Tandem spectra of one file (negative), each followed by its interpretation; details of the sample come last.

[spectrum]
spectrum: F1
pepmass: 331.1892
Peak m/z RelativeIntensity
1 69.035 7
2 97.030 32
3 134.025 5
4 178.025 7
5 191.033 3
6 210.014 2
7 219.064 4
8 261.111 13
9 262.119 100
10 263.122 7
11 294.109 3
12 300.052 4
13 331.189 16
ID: By mass alone: 97.030 C5H5O2-, 69.035 C4H5O-. No confident formula. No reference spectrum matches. CE 27.5.

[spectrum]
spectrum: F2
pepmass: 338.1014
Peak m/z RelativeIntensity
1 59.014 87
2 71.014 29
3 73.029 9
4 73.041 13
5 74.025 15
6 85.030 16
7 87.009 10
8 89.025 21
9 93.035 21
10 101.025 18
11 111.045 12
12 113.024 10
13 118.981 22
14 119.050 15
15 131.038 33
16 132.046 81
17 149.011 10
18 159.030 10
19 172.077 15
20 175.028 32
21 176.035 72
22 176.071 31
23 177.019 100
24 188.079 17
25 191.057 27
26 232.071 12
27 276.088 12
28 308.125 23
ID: By mass alone: 101.025 C4H5O3-, 93.035 C6H5O-, 89.025 C3H5O3-, 85.030 C4H5O2-, 74.025 C2H4NO2-, 73.041 C2H5N2O-, 71.014 C3H3O2-, 59.014 C2H3O2-. No confident formula. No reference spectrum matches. CE 27.5.

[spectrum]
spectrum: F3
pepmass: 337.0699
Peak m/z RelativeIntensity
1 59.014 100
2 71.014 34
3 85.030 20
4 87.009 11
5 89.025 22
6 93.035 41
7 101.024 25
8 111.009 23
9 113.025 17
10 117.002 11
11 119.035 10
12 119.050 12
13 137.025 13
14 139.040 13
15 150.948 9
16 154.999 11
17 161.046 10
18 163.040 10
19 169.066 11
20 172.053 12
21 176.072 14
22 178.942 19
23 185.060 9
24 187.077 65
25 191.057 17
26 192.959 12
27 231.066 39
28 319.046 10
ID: By mass alone: 113.025 C5H5O3-, 111.009 C5H3O3-, 101.024 C4H5O3-, 93.035 C6H5O-, 89.025 C3H5O3-, 85.030 C4H5O2-, 71.014 C3H3O2-, 59.014 C2H3O2-. No confident formula. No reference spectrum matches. CE 27.5.

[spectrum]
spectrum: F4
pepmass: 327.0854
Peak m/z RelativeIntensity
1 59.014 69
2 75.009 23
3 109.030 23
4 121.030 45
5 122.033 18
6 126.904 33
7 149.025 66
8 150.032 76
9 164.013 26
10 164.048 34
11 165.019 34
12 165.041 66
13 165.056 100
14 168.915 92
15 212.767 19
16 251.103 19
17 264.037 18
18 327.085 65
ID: By mass alone: 109.030 C6H5O2-, 75.009 C2H3O3-, 59.014 C2H3O2-. No confident formula. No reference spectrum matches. CE 27.5.

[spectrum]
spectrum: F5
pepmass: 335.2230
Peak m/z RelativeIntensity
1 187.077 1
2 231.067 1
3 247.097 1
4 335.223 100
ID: Ion formula C20H31O4-; adduct and structure open. CE 27.5.

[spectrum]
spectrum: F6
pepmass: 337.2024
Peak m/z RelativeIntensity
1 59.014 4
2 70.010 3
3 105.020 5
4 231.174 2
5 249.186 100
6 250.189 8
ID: Best ion formula, uncertain: C19H29O5-. CE 27.5.

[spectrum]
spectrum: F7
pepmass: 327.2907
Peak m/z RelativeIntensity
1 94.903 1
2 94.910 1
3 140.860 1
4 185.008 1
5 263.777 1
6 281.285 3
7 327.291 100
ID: Neutral losses: CH2O2 to 281.285. Ion formula C20H39O3-; adduct and structure open. CE 27.5.

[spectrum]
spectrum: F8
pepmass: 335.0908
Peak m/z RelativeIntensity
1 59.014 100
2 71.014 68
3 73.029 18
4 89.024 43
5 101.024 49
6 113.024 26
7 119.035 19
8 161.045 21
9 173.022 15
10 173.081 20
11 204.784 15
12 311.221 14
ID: [M+Cl]- of C14H20O7; a weak lead is Salidroside, OCC1OC(OCCc2ccc(O)cc2)C(O)C(O)C1O or something close to it. CE 27.5.
Structure candidates for C14H20O7 [M+Cl]-, most likely first: Salidroside, OCC1OC(OCCc2ccc(O)cc2)C(O)C(O)C1O, p=43%; not listed, p=57%

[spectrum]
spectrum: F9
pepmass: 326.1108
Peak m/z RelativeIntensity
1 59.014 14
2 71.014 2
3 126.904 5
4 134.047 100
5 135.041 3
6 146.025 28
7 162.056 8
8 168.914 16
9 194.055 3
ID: Assigned ions: 162.056 C9H8NO2-, 134.047 C5H4N5-, 59.014 C2H3O2-. Tentatively Adenosine, Nc1ncnc2c1ncn2C1OC(CO)C(O)C1O (C10H13N5O4, [M+CH3COO]-). Class: Purine nucleosides. CE 27.5.
Structure candidates for C10H13N5O4 [M+CH3COO]-, most likely first: Adenosine, Nc1ncnc2c1ncn2C1OC(CO)C(O)C1O, p=68%; not listed, p=32%

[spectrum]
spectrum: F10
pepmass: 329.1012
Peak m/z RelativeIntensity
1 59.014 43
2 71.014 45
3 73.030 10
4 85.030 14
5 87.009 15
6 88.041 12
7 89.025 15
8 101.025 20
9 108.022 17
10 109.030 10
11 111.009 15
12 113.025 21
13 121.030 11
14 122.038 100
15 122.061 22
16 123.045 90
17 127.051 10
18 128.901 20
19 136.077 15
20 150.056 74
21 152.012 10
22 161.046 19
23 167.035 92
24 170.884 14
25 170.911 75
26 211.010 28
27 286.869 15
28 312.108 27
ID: By mass alone: 123.045 C7H7O2-, 122.061 C7H8NO-, 113.025 C5H5O3-, 101.025 C4H5O3-, 89.025 C3H5O3-, 87.009 C3H3O3-, 71.014 C3H3O2-, 59.014 C2H3O2-. No confident formula. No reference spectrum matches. CE 27.5.

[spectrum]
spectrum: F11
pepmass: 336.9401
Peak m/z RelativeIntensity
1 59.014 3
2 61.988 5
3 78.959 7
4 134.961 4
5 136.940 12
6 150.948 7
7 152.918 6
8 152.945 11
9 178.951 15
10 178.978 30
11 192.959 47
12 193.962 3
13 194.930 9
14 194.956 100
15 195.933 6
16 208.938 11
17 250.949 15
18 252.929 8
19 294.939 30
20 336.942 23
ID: Likely inorganic or metal-containing ion. CE 27.5.

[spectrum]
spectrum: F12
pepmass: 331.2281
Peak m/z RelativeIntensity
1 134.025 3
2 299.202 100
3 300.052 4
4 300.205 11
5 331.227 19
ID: Neutral losses: CH4O to 299.202. Ion C21H31O3-, likely [M-H]- of C21H32O3; structure open. CE 27.5.

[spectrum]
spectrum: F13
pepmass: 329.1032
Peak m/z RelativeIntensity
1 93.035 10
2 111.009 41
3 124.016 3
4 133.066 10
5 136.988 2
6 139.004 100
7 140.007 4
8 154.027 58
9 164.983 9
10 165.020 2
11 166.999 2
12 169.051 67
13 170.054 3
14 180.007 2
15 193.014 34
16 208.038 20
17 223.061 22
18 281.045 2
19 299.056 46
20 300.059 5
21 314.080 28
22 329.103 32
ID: [M-H]- of C18H18O6; a weak lead is COc1cc2c(c(O)c1OC)C(=O)C(Cc1ccccc1O)CO2 or something close to it. Class: Homoisoflavonoids. CE 27.5.

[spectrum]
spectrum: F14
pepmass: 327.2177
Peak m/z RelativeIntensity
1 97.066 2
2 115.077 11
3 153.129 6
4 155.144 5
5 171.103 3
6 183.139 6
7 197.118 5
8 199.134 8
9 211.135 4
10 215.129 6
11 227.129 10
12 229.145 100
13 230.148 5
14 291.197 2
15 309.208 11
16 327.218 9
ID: Neutral losses: H2O to 309.208. Ion C18H31O5-, likely [M-H]- of C18H32O5; structure open. Class: Fatty Acyls. CE 27.5.

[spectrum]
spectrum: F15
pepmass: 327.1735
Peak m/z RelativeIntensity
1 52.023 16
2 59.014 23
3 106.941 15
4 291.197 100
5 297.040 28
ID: Neutral losses: HCl to 291.197. Fragments: 291.197 C18H27O3-, 59.014 C2H3O2-. Ion C18H28ClO3-, likely [M-H]- of C18H29ClO3; structure open. CE 27.5.

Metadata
Organism listed for the study: Aconitum carmichaelii
Mass spectrometer: Q Exactive
Data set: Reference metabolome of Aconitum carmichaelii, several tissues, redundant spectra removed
